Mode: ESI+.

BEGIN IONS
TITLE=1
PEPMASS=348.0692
172.0348 100 C8H7NNaO2+
348.0698 75 C14H15NNaO8+ precursor
173.0345 16
104.9958 9
208.0647 9
290.0269 8
329.0843 8
153.0482 8
163.0385 8 C9H7O3+
184.1102 8
END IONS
Best ion formula, uncertain: C14H15NNaO8+. This ion alone may not settle the call. Estimated probability 0.52. Eluted at 1.6 min.

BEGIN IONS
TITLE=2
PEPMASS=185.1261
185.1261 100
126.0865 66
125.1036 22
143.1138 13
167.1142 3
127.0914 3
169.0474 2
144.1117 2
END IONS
Best ion formula, uncertain: C9H17N2O2+. A better scan would help confirm this. Some main peaks are unassigned, so the spectrum may be mixed. Eluted at 1.2 min.

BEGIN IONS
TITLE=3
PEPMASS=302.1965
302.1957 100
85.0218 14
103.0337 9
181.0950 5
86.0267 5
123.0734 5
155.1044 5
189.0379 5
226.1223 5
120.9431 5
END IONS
Best ion formula, uncertain: C15H28NO5+. A better scan would help confirm this. Eluted at 1.6 min.

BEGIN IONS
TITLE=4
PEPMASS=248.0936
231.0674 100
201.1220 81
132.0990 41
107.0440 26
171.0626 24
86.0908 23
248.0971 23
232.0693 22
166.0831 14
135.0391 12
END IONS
Best ion formula, uncertain: C10H18NO4S+. A better scan would help confirm this. Some main peaks are unassigned, so the spectrum may be mixed. Eluted at 1.3 min.

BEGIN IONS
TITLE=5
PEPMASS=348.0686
172.0350 100 C8H7NNaO2+
348.0693 55 C14H15NNaO8+ precursor
181.0674 11
173.0377 9
189.1020 8
176.0035 8
265.0240 8
346.1317 7
217.0795 6
176.0723 6
END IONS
Best ion formula, uncertain: C14H15NNaO8+. This ion alone may not settle the call. Estimated probability 0.68. Eluted at 1.6 min.

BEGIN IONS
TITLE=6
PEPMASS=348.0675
348.0696 100 C14H15NNaO8+ precursor
172.0346 72 C8H7NNaO2+
152.0302 14 C5H7NNaO3+
96.0499 8
273.0518 8
273.0871 7
282.9587 7
319.1254 7
276.0851 7
176.0757 6
END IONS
Best ion formula, uncertain: C14H15NNaO8+. This ion alone may not settle the call. Estimated probability 0.65. Eluted at 1.6 min.

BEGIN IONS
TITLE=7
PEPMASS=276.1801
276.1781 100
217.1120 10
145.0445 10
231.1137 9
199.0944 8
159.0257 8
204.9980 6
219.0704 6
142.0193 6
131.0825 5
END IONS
Composition C13H26NO5+; not identified further. A better scan would help confirm this. Eluted at 1.5 min.

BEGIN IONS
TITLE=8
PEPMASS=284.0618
242.0505 100 C7H16NO4S2+
196.0444 75 C6H14NO2S2+
238.0561 54 C8H16NO3S2+
225.0229 36 C7H13O4S2+
284.0609 28 C9H18NO5S2+ precursor
153.0009 22 C7H5O2S+
243.0527 18
162.0206 12 C5H8NO3S+
130.0480 9 C5H8NO3+
239.0574 8
END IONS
[M+H]+ of C9H17NO5S2; best candidate, uncertain: 2-acetamido-3-(2-ethylsulfonylethylsulfanyl)propanoic acid, CCS(=O)(=O)CCSCC(NC(C)=O)C(=O)O. Class: Carboxylic acids and derivatives. Estimated probability 0.51. Eluted at 1.3 min.
Ranked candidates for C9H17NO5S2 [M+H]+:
  2-acetamido-3-(2-ethylsulfonylethylsulfanyl)propanoic acid, CCS(=O)(=O)CCSCC(NC(C)=O)C(=O)O: 0.51
  CC(=O)NC(CSCCCS(C)(=O)=O)C(=O)O (in silico): 0.03
  other: 0.46

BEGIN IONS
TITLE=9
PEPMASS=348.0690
348.0686 100 C14H15NNaO8+ precursor
172.0348 90 C8H7NNaO2+
134.0569 17 C6H9NNaO+
173.0340 15
149.0604 12 C9H9O2+
346.2240 11
180.0272 11
152.0875 9
132.0963 9
171.0784 9
END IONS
Best ion formula, uncertain: C14H15NNaO8+. This ion alone may not settle the call. Estimated probability 0.71. Eluted at 1.4 min.

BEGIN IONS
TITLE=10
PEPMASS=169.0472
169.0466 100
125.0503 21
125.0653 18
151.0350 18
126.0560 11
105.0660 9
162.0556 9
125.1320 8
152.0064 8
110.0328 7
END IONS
Best ion formula, uncertain: C6H10NaO4+. A better scan would help confirm this. Eluted at 1.3 min.

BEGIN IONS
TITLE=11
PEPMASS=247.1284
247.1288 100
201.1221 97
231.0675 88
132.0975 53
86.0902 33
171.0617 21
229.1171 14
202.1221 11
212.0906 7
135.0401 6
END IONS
Best ion formula, uncertain: C10H19N2O5+. A better scan would help confirm this. Eluted at 1.3 min.

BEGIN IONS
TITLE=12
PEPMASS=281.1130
235.1058 100 C12H15N2O3+
281.1134 99 C13H17N2O5+ precursor
166.0830 83
120.0767 72
167.0889 12
236.1107 11
189.0989 7
121.0815 4
211.9373 4
263.0997 3
END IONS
Likely Asp-Phe, NC(CC(=O)O)C(=O)NC(Cc1ccccc1)C(=O)O or a close isomer (C13H16N2O5, [M+H]+). Estimated probability 0.83. Eluted at 1.6 min.
Ranked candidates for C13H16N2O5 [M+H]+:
  beta-aspartyl-phenylalanine, NC(CC(=O)NC(Cc1ccccc1)C(=O)O)C(=O)O: 0.30
  Asp-Phe, NC(CC(=O)O)C(=O)NC(Cc1ccccc1)C(=O)O: 0.15
  other: 0.55

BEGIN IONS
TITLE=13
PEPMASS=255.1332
175.1204 100 C11H15N2+
148.1089 44
237.1227 27 C12H17N2O3+
176.1232 12
219.1114 11 C12H15N2O2+
176.1043 9
149.1117 8
255.1324 6 C12H19N2O4+ precursor
158.0939 5
191.1147 4
END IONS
[M+H]+ of C12H18N2O4; best candidate, uncertain: pyrraline, NC(CCCCn1c(C=O)ccc1CO)C(=O)O. Class: Carboxylic acids and derivatives. Estimated probability 0.66. Eluted at 1.2 min.
Ranked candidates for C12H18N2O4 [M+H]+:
  pyrraline, NC(CCCCn1c(C=O)ccc1CO)C(=O)O: 0.66
  NCCCCC(C(=O)O)n1c(C=O)ccc1CO (in silico): 0.03
  other: 0.31

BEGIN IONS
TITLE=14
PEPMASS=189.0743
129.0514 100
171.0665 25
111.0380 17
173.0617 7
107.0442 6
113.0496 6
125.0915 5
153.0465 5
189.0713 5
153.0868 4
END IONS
Best ion formula, uncertain: C8H13O5+. Some main peaks are unassigned, so the spectrum may be mixed. Eluted at 1.6 min.

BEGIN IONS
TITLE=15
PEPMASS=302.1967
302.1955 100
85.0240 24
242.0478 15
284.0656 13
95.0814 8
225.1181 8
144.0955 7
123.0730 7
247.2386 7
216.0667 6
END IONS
Best ion formula, uncertain: C15H28NO5+. A better scan would help confirm this. Eluted at 1.5 min.

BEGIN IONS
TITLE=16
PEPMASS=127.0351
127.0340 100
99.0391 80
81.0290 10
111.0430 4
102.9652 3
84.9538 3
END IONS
Mass differences fit CO to 99.0391, CH2O2 to 81.0290. Eluted at 1.3 min.

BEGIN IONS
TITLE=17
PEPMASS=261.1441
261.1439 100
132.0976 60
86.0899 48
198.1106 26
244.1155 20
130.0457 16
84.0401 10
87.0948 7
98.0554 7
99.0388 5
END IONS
Best ion formula, uncertain: C11H21N2O5+. Eluted at 1.5 min.

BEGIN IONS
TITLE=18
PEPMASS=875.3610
422.2130 100
204.0840 78
274.0932 34
186.0747 25 C8H12NO4+
423.2120 22
219.1344 22 C9H19N2O4+
875.3604 21 C34H59N4O22+ precursor
584.2651 17
293.1053 17
658.2386 16 C22H44NO21+
END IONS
Best ion formula, uncertain: C34H59N4O22+. Estimated probability 0.58. Eluted at 1.7 min.

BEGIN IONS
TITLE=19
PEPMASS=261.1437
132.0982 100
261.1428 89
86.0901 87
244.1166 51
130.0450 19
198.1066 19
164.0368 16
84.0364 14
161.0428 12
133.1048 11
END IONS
Composition C11H21N2O5+; not identified further. Eluted at 1.4 min.

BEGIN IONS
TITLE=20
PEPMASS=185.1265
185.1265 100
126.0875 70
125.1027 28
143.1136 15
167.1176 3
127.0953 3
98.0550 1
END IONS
Best ion formula, uncertain: C9H17N2O2+. A better scan would help confirm this. Some main peaks are unassigned, so the spectrum may be mixed. Eluted at 1.2 min.

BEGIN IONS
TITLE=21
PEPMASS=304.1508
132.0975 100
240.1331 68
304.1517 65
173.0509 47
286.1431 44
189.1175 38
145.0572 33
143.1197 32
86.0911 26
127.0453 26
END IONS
Composition C12H22N3O6+; not identified further. A better scan would help confirm this. Eluted at 1.3 min.

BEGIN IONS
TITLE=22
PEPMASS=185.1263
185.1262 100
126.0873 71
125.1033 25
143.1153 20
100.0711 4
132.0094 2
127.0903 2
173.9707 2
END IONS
Best ion formula, uncertain: C9H17N2O2+. A better scan would help confirm this. Some main peaks are unassigned, so the spectrum may be mixed. Eluted at 1.2 min.

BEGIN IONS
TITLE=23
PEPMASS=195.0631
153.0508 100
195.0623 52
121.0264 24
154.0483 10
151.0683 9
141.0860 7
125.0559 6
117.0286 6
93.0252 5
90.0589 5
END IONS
Best ion formula, uncertain: C10H11O4+. A better scan would help confirm this. Eluted at 1.3 min.

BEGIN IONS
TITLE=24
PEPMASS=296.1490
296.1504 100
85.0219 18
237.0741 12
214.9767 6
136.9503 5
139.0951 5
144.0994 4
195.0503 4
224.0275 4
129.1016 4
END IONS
Best ion formula, uncertain: C15H22NO5+. A better scan would help confirm this. Eluted at 1.7 min.

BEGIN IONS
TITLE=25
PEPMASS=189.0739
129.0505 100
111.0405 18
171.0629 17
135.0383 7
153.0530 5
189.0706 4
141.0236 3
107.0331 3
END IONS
Best ion formula, uncertain: C8H13O5+. Some main peaks are unassigned, so the spectrum may be mixed. Eluted at 1.6 min.

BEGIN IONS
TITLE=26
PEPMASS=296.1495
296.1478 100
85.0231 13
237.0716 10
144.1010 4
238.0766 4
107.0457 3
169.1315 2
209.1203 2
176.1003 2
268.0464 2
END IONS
Best ion formula, uncertain: C15H22NO5+. A better scan would help confirm this. Eluted at 1.7 min.

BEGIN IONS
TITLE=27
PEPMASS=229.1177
183.1102 100 C9H15N2O2+
155.1158 23 C8H15N2O+
229.1160 14 C10H17N2O4+ precursor
115.0461 13
211.1110 10
156.1187 6
193.0876 6
149.0509 6
121.0672 5
138.0898 5 C8H12NO+
END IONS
Best ion formula, uncertain: C10H17N2O4+. Estimated probability 0.60. Eluted at 1.5 min.

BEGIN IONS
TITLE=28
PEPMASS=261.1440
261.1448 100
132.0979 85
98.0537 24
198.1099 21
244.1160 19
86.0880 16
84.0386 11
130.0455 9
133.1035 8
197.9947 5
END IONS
Best ion formula, uncertain: C11H21N2O5+. Eluted at 1.5 min.

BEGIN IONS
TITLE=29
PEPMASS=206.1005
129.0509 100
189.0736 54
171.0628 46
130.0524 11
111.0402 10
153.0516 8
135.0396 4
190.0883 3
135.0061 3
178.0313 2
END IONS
C8H16NO5+; most likely C8H12O5 as [M+NH4]+. No structure assigned. Some main peaks are unassigned, so the spectrum may be mixed. Eluted at 1.6 min.

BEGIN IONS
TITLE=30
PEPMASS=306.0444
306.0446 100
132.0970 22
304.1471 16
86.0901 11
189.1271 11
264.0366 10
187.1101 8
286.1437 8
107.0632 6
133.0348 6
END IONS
Composition C9H17NNaO5S2+; not identified further. This ion alone may not settle the call. Eluted at 1.4 min.

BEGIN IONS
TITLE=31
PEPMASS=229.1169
183.1118 100 C9H15N2O2+
155.1144 29
118.0805 12
211.0998 11
115.0459 9
184.1161 9
116.0621 8
216.0562 5
183.0858 5
156.1168 4
END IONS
C10H17N2O4+; most likely C10H16N2O4 as [M+H]+. No structure assigned. Estimated probability 0.79. Eluted at 1.5 min.

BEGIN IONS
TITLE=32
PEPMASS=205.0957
188.0686 100 C11H10NO2+
146.0566 18
205.0957 13 C11H13N2O2+ precursor
189.0718 10
144.0777 4
159.0899 4
118.0593 2
170.0571 2
END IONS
[M+H]+ of C11H12N2O2; best candidate, uncertain: Tryptophan, NC(Cc1c[nH]c2ccccc12)C(=O)O. A better scan would help confirm this. Estimated probability 0.69. Eluted at 1.3 min.
Ranked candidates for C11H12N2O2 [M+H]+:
  Tryptophan, NC(Cc1c[nH]c2ccccc12)C(=O)O: 0.69
  other: 0.31

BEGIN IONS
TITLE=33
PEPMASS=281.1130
166.0829 100
281.1143 99 C13H17N2O5+ precursor
235.1069 95 C12H15N2O3+
120.0777 92
189.1004 17 C11H13N2O+
187.0804 10
245.0777 10
121.0836 10
236.1076 9
121.0606 8 C3H9N2O3+
END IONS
Composition C13H17N2O5+; not identified further. Estimated probability 1.00. Eluted at 1.6 min.

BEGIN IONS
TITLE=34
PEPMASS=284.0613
242.0500 100 C7H16NO4S2+
238.0550 67 C8H16NO3S2+
196.0437 67
225.0246 31 C7H13O4S2+
284.0633 23 C9H18NO5S2+ precursor
153.0009 20 C7H5O2S+
130.0469 14
162.0182 12
244.0464 9
266.0550 8
END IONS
[M+H]+ of C9H17NO5S2; best candidate, uncertain: 2-acetamido-3-(2-ethylsulfonylethylsulfanyl)propanoic acid, CCS(=O)(=O)CCSCC(NC(C)=O)C(=O)O. Estimated probability 0.51. Eluted at 1.4 min.
Ranked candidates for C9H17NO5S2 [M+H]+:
  2-acetamido-3-(2-ethylsulfonylethylsulfanyl)propanoic acid, CCS(=O)(=O)CCSCC(NC(C)=O)C(=O)O: 0.51
  CC(=O)NC(CSCCCS(C)(=O)=O)C(=O)O (in silico): 0.03
  other: 0.46

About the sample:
Organism or sample type: Homo sapiens
Mass spectrometer: maXis
Material: urine
Clinical group: healthy
Data set: DrugMetabolism
